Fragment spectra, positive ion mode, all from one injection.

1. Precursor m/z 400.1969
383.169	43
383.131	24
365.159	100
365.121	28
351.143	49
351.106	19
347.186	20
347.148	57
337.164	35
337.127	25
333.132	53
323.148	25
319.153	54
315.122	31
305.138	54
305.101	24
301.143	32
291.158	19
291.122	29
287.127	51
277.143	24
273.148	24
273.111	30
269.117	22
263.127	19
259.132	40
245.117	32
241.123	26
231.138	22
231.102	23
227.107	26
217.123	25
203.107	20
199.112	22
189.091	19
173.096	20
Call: C19H30NO8+; most likely C19H26O8 as [M+NH4]+. No structure assigned. Observed at 6.1 min.

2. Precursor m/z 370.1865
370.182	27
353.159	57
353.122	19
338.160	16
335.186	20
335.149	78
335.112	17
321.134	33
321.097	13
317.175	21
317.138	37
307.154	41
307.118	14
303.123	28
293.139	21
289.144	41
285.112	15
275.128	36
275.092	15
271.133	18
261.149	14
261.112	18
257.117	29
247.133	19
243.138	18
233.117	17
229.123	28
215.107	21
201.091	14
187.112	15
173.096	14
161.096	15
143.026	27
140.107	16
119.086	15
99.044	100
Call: Reads as metal adduct ion. Observed at 6.1 min.

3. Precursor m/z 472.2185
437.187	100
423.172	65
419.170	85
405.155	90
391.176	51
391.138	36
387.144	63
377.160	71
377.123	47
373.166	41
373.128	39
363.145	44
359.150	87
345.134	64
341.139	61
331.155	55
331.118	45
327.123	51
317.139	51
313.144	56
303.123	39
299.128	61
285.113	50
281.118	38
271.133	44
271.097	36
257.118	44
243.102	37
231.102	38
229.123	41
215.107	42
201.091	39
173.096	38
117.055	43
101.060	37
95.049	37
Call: C22H34NO10+; most likely C22H30O10 as [M+NH4]+. No structure assigned. Observed at 6.1 min.
Assigned peaks: 419.170: C22H27O8+ (loss of 2 H2O + NH3); 405.155: C21H25O8+ (loss of CH9NO2); 391.176: C21H27O7+ (loss of CH7NO3); 391.138: C20H23O8+ (loss of C2H11NO2); 387.144: C21H23O7+ (loss of CH11NO3); 377.160: C20H25O7+ (loss of C2H9NO3); 377.123: C19H21O8+ (loss of C3H13NO2); 373.166: C21H25O6+ (loss of CH9NO4); 373.128: C20H21O7+ (loss of C2H13NO3); 363.145: C19H23O7+ (loss of C3H11NO3); 359.150: C20H23O6+ (loss of C2H11NO4); 345.134: C19H21O6+ (loss of C3H13NO4); 341.139: C20H21O5+ (loss of C2H13NO5); 331.155: C19H23O5+ (loss of C3H11NO5); 327.123: C19H19O5+ (loss of C3H15NO5); 313.144: C19H21O4+ (loss of C3H13NO6); 257.118: C16H17O3+; 243.102: C15H15O3+; 231.102: C14H15O3+; 229.123: C15H17O2+; 215.107: C14H15O2+; 201.091: C13H13O2+; 173.096: C12H13O+; 117.055: C5H9O3+; 101.060: C5H9O2+; 95.049: C6H7O+

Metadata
Source given for the study: environmental samples
Instrument: Q Exactive
Study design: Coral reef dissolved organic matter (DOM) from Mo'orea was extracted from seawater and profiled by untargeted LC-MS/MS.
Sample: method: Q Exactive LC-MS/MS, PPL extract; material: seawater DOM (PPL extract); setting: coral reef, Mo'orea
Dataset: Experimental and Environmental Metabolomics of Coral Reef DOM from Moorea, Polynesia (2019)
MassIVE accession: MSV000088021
